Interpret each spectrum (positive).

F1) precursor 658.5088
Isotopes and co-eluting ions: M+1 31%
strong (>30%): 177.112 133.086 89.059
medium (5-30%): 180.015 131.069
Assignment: Ion C33H72NO11+, likely [M+NH4]+ of C33H68O11; structure open. Observed at 20.7 min. Collision energy 30.
Fragment ions: 177.112 = C8H17O4+ | 133.086 = C6H13O3+ | 89.059 = C4H9O2+
Structure candidates for C33H68O11 [M+NH4]+, most likely first: C13-Alcohol-10-ethoxylate, CCCCCCCCCCCCCOCCOCCOCCOCCOCCOCCOCCOCCOCCOCCO, p=0.22 | something else, p=0.78

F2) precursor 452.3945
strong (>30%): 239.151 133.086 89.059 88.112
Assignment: Tentative composition C24H54NO6+. Observed at 20.7 min. Collision energy 30.

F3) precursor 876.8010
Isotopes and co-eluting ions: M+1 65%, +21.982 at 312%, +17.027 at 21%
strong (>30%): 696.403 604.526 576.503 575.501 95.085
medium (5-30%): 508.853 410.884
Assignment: Tentative composition C55H106NO6+. Observed at 20.7 min. Collision energy 30.

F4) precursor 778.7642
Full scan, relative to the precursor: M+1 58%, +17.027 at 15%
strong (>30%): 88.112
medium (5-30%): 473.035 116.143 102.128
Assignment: Tentative composition C50H100NO4+. A better scan would help confirm this. Observed at 20.7 min. Collision energy 30.

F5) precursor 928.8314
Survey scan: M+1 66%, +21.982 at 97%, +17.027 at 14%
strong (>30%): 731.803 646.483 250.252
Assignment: Tentative composition C59H110NO6+. A better scan would help confirm this. Observed at 20.7 min. Collision energy 30.

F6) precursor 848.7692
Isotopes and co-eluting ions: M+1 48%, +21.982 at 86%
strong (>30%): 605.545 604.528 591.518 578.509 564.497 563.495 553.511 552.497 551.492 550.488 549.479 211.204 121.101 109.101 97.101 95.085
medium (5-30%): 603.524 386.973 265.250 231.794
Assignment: Composition C53H102NO6+; not identified further. Observed at 20.7 min. Collision energy 30.

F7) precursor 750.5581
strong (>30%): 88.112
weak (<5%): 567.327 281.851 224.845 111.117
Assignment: Fragments with one fitting formula: 88.112 C5H14N+. Formula candidates: C47H77NO4P+ (score 0.32, explains 71%). The spectrum may be mixed. Observed at 20.7 min. Collision energy 30.

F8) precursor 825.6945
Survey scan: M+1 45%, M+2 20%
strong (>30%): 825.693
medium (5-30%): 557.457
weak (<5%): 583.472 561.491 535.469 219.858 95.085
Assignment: Ion C51H94NaO6+, likely [M+Na]+ of C51H94O6; structure open. Likely class: Glycerolipids. A better scan would help confirm this. Observed at 20.7 min. Collision energy 30.
Fragment ions: 825.693 = precursor | 557.457 = C36H61O4+ | 535.469 = C32H64NaO4+ | 95.085 = C7H11+

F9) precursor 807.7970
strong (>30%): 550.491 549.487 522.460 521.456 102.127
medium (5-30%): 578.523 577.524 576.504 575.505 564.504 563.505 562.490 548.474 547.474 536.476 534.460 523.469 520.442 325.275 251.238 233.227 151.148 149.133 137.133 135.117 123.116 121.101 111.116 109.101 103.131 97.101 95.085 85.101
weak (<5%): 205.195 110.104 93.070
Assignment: Fragments with one fitting formula: 151.148 C11H19+, 149.133 C11H17+, 135.117 C10H15+, 123.116 C9H15+, 121.101 C9H13+, 111.116 C8H15+, 109.101 C8H13+, 102.127 C6H16N+, 97.101 C7H13+, 95.085 C7H11+, 85.101 C6H13+. The spectrum may be mixed. Observed at 20.7 min. Collision energy 30.

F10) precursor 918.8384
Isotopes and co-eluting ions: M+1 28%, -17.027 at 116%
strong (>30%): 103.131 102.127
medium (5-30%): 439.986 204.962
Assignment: Tentative composition C58H110NO6+. What was isolated is the M+2 isotope of that ion. Observed at 20.7 min. Collision energy 30.

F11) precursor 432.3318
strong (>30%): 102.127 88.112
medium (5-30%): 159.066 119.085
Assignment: Tentative composition C23H46NO6+. Another ion of the same compound would help confirm this. The spectrum may be mixed. Observed at 20.7 min. Collision energy 30.
Fragment ions: 159.066 = C7H11O4+ | 119.085 = C9H11+ | 102.127 = C6H16N+ | 88.112 = C5H14N+

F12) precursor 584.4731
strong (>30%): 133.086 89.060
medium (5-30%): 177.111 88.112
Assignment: Tentative composition C30H66NO9+. Likely class: Organooxygen compounds. Observed at 20.7 min. Collision energy 30.
Fragment ions: 177.111 = C8H17O4+ | 133.086 = C6H13O3+ | 89.060 = C4H9O2+

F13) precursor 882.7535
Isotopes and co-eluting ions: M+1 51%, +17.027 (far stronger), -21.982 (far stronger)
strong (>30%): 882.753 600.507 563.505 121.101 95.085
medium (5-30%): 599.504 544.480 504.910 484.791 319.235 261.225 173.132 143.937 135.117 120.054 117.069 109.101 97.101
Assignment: Tentative composition C56H100NO6+. Observed at 20.7 min. Collision energy 30.
Fragment ions: 882.753 = precursor | 599.504 = C39H67O4+ | 563.505 = C39H65NO+• | 173.132 = C13H17+ | 135.117 = C10H15+ | 121.101 = C9H13+ | 117.069 = C9H9+ | 109.101 = C8H13+ | 97.101 = C7H13+ | 95.085 = C7H11+

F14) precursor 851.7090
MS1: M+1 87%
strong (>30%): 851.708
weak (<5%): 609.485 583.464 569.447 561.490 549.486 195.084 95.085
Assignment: Composition C53H96NaO6+; not identified further. Another ion of the same compound would help confirm this. Observed at 20.7 min. Collision energy 30.

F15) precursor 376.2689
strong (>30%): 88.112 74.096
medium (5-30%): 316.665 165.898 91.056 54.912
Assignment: Tentative composition C19H38NO6+. A better scan would help confirm this. Observed at 20.8 min. Collision energy 30.
Fragment ions: 88.112 = C5H14N+ | 74.096 = C4H12N+

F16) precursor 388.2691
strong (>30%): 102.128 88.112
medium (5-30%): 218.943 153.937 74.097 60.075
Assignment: Tentative composition C20H38NO6+. Observed at 20.8 min. Collision energy 30.

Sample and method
Species: Caenorhabditis elegans
MS platform: Thermo Orbitrap ID-X Tribrid
Sample: genotype: osm-8(dr170) ptr-23(dr180) double mutant; time: day 1 adult; material: whole worms (day 1 adults); method: positive mode lipidomics, C18; medium: NGM plates with OP50, 51 mM NaCl; chromatography: Reversed phase; Thermo Accucore Vanquish C18+ UHPLC (100 x 2.1mm, 1.5um)
Title: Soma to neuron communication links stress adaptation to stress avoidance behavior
